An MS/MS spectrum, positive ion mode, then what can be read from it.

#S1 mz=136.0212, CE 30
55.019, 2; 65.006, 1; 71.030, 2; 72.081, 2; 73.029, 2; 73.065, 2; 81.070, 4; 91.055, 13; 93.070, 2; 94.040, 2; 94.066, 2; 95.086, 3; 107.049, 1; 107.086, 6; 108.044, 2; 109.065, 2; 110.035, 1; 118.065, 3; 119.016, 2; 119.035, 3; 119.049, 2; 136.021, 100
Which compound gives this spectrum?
Tentative composition C7H6NS+. The call may need more than this one scan. The spectrum may be mixed. Retention 676 s.

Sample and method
Source: Mus musculus
Acquired on: Thermo Q Exactive Orbitrap
Treatment: unilateral ischemia-reperfusion (UIR)
Method: positive mode
Strain: C57BL/6
Time: day 21 after surgery
Material: kidney
This injection: fg-4592(10 mg/kg): 10
Study: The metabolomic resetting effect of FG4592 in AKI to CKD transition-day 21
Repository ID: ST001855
